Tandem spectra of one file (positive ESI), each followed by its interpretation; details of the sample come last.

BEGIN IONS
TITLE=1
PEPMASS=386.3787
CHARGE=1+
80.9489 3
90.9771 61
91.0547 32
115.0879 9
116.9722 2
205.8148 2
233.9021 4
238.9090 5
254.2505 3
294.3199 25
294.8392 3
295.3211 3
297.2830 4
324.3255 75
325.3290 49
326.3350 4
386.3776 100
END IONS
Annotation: Tentative composition C27H48N+. A better scan would help confirm this. Some main peaks are unassigned, so the spectrum may be mixed. Eluted at 7.8 min.

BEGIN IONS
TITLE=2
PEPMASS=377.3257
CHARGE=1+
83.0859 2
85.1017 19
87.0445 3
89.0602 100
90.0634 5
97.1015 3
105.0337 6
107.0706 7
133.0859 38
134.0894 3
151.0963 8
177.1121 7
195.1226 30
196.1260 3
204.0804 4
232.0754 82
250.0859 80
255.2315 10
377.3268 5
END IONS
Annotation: [M+H]+ of C21H44O5; a weak lead is 2-[2-[2-(2-tridecoxyethoxy)ethoxy]ethoxy]ethanol, CCCCCCCCCCCCCOCCOCCOCCOCCO or something close to it. Eluted at 5.7 min.
Fragment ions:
  377.3268: C21H45O5+ (precursor)
  195.1226: C8H19O5+
  151.0963: C6H15O4+
  107.0706: C4H11O3+
  85.1017: C6H13+
Ranked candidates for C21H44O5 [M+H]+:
  2-[2-[2-(2-tridecoxyethoxy)ethoxy]ethoxy]ethanol, CCCCCCCCCCCCCOCCOCCOCCOCCO 0.53
  not listed 0.47

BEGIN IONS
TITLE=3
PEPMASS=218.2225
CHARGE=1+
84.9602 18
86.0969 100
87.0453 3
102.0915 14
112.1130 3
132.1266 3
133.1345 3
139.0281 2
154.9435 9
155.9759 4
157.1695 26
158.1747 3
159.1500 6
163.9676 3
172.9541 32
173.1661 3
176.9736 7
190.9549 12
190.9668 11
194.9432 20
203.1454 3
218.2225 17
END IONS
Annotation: Tentative composition C11H28N3O+. The call may need more than this one scan. Eluted at 8.0 min.
Fragment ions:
  218.2225: C11H28N3O+ (precursor)
  159.1500: C8H19N2O+ (C3H9N lost)
  157.1695: C9H21N2+ (C2H7NO lost)
  102.0915: C5H12NO+
  86.0969: C5H12N+

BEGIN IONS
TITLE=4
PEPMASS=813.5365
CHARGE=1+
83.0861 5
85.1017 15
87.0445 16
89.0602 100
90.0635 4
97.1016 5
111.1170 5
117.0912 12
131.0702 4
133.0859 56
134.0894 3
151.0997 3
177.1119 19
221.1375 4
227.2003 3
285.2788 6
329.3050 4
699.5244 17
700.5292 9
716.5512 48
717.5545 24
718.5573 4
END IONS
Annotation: Fragments with one fitting formula: 117.0912 C6H13O2+, 97.1016 C7H13+, 89.0602 C4H9O2+, 87.0445 C4H7O2+, 85.1017 C6H13+. Commonly read as 89.0602 (polyethylene glycol unit), though other structures fit. Eluted at 6.1 min.

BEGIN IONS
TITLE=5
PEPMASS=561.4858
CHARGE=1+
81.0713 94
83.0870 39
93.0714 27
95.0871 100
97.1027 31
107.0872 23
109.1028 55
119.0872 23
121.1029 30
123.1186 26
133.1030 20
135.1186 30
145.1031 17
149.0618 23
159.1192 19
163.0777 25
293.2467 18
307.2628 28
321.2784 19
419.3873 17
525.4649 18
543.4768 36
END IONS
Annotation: Tentative composition C36H65O4+. A better scan would help confirm this. Eluted at 5.4 min.

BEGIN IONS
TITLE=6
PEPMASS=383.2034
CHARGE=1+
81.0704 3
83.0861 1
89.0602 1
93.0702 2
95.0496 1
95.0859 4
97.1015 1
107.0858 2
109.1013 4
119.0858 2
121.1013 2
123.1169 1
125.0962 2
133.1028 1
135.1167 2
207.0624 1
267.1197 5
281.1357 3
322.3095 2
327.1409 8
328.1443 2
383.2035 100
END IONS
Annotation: Mass differences fit C4H8 to 327.1409. Fragments with one fitting formula: 135.1167 C10H15+, 123.1169 C9H15+, 121.1013 C9H13+, 119.0858 C9H11+, 109.1013 C8H13+, 107.0858 C8H11+, 97.1015 C7H13+, 95.0859 C7H11+, 95.0496 C6H7O+, 93.0702 C7H9+, 89.0602 C4H9O2+, 83.0861 C6H11+, 81.0704 C6H9+. Commonly read as 89.0602 (polyethylene glycol unit), though other structures fit. Formula candidates: C24H31O2S+ 0.31. Eluted at 5.4 min.

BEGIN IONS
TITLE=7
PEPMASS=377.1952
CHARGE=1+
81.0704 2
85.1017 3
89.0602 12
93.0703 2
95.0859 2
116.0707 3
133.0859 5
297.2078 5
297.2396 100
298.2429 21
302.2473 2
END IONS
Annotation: C16H34NaO6S+; most likely C16H34O6S as [M+Na]+. No structure assigned. Eluted at 5.3 min.
Fragment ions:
  297.2396: C16H34NaO3+ (SO3 lost)
  133.0859: C6H13O3+
  89.0602: C4H9O2+
Ranked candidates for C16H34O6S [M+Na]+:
  2-(2-dodecoxyethoxy)ethyl hydrogen sulfate, CCCCCCCCCCCCOCCOCCOS(=O)(=O)O 0.45
  not listed 0.55

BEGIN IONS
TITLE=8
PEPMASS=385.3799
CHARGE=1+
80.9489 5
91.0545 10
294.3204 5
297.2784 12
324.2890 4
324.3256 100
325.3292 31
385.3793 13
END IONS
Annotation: C23H49N2O2+; most likely C23H48N2O2 as [M+H]+. No structure assigned. Eluted at 7.5 min.
Fragment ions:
  385.3793: C23H49N2O2+ (precursor)
  324.3256: C21H42NO+ (C2H7NO lost)
  297.2784: C19H37O2+ (C4H12N2 lost)
  91.0545: C7H7+
Ranked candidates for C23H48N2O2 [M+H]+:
  N,N-dimethyl-3-(octadecanoylamino)propan-1-amine oxide, CCCCCCCCCCCCCCCCCC(=O)NCCC[N+](C)(C)[O-] 0.49
  not listed 0.51

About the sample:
Listed for the study as a whole: Homo sapiens, environmental samples
Acquired on: Orbitrap (Q-Exactive)
Study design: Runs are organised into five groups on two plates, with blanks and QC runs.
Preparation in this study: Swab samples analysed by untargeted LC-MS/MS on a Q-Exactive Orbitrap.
Material: swab
